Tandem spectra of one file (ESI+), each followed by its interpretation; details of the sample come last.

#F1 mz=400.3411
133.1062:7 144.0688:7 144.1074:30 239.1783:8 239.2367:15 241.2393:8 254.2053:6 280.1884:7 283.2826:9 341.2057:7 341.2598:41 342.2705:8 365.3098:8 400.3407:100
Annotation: The ion is C23H46NO4+. RT = 5.9 min

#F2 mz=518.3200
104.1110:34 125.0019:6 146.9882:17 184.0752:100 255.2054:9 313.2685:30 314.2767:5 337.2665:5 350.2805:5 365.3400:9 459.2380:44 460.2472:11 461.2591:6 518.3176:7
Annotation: Likely formula C26H48NO7P ([M+H]+, ion C26H49NO7P+). Likely class: Glycerophospholipids. Estimated probability 0.80. RT = 5.9 min

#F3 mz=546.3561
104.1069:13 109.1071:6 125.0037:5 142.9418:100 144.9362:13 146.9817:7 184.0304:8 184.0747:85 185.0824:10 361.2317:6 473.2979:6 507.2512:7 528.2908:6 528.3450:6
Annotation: Peaks explained: 528.3450 C28H51NO6P+, 473.2979 C25H46O6P+, 104.1069 C5H14NO+. Likely formula C28H52NO7P ([M+H]+, ion C28H53NO7P+). RT = 6.0 min

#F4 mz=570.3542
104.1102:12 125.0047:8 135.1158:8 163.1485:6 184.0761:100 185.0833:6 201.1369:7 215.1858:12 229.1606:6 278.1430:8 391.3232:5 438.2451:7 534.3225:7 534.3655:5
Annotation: Fragments: 184.0761 C12H10NO+, 135.1158 C10H15+. Likely formula C30H52NO7P ([M+H]+, ion C30H53NO7P+). Likely class: Glycerophospholipids. Estimated probability 0.82. RT = 6.0 min

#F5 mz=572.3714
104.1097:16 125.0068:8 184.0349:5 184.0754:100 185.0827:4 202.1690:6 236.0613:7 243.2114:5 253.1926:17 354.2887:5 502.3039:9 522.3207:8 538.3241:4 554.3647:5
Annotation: Likely formula C30H54NO7P ([M+H]+, ion C30H55NO7P+). Likely class: Glycerophospholipids. Estimated probability 0.78. RT = 6.1 min

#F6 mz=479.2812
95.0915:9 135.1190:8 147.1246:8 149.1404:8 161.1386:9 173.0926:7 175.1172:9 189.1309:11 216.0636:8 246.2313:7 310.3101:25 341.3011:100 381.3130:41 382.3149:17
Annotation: Small ions: 161.1386 C6H17N4O+, 149.1404 C5H17N4O+, 147.1246 C5H15N4O+. RT = 6.3 min

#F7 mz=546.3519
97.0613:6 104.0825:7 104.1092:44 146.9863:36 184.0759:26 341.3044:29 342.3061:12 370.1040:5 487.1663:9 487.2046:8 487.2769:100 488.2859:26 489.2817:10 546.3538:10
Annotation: Tentatively the lipid LPC 18:0 (C26H54NO7P, [M+Na]+). Estimated probability 0.53. RT = 6.4 min

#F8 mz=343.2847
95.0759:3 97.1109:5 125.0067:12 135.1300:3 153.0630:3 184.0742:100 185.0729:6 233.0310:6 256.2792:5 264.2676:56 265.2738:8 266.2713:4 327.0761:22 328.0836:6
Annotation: Ranked ion formulas (unconfirmed): C21H35N4+ 0.13. RT = 6.9 min

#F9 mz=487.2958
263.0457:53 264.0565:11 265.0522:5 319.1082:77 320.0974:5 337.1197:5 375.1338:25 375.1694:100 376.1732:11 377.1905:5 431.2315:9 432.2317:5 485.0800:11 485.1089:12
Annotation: Tentatively CC(C)(C)c1cc2c(c(C(C)(C)C)c1)OP(=O)(O)Oc1c(cc(C(C)(C)C)cc1C(C)(C)C)C2 (C29H43O4P, [M+H]+). Likely class: Organic phosphoric acids and derivatives. Estimated probability 0.52. RT = 7.0 min.
Chance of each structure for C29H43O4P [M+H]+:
- CC(C)(C)c1cc2c(c(C(C)(C)C)c1)OP(=O)(O)Oc1c(cc(C(C)(C)C)cc1C(C)(C)C)C2, p=0.52
- CC(C)(C)c1ccc2c(C(C)(C)C)c1Cc1c(C(C)(C)C)ccc(c1C(C)(C)C)OP(=O)(O)O2, p=0.04
- COP1(=O)Oc2c(cc(C(C)(C)C)cc2C(C)(C)C)-c2cc(C(C)(C)C)cc(C(C)(C)C)c2O1, p=0.04
- CC(C)(C)c1cc2c(c(C(C)(C)C)c1)Cc1c(cc(C(C)(C)C)cc1C(C)(C)C)OP(=O)(O)O2, p=0.04
- none of these, p=0.36

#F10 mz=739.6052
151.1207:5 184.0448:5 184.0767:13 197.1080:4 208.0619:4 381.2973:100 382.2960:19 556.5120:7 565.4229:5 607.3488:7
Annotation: The ion is C42H84NaO8+. A better scan would help confirm this. Estimated probability 0.93. RT = 7.7 min

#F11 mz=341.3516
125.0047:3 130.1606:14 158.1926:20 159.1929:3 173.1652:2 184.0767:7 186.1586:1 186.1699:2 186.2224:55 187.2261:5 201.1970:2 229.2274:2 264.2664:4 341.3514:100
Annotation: Tentative composition C21H45N2O+. Likely class: Organic carbonic acids and derivatives. A better scan would help confirm this. Estimated probability 0.72. RT = 7.8 min.
Chance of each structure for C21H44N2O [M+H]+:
- 1-dodecyl-3-octylurea, CCCCCCCCCCCCNC(=O)NCCCCCCCC, p=0.16
- none of these, p=0.84

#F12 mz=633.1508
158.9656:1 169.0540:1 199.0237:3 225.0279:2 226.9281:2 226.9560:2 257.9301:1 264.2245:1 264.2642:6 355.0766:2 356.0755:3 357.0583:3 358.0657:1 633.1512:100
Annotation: Likely siloxane background ion. A better scan would help confirm this. Estimated probability 0.93. RT = 8.1 min

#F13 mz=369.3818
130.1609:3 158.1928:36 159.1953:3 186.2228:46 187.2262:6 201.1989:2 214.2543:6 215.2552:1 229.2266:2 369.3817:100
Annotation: [M+H]+ of C23H48N2O; a weak lead is 1-decyl-3-dodecylurea, CCCCCCCCCCCCNC(=O)NCCCCCCCCCC or something close to it. Likely class: Organic carbonic acids and derivatives. A better scan would help confirm this. Estimated probability 0.59. RT = 8.2 min.
Chance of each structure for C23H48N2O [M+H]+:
- 1-decyl-3-dodecylurea, CCCCCCCCCCCCNC(=O)NCCCCCCCCCC, p=0.59
- none of these, p=0.41

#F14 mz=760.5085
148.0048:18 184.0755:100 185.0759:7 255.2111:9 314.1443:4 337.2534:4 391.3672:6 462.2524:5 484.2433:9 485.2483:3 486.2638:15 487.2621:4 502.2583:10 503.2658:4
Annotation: Likely the lipid PS 34:2 (C40H74NO10P, [M+H]+). A better scan would help confirm this. Estimated probability 0.71. RT = 8.3 min

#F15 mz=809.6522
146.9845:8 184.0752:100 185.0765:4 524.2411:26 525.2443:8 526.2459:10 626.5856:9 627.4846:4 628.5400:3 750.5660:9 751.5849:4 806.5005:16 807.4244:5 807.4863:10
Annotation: Peaks explained: 626.5856 C42H76NO2+, 184.0752 C12H10NO+. Likely formula C47H89N2O6P ([M+H]+, ion C47H90N2O6P+). Estimated probability 0.76. RT = 8.4 min

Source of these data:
Source given for the study: animalia
Acquired on: maXis
Preparation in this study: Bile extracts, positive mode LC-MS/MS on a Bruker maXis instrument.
Method: positive mode LC-MS/MS, maXis
Material: bile
Title: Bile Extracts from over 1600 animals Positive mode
Tags: Bile Acids, Animals, Bile Salts
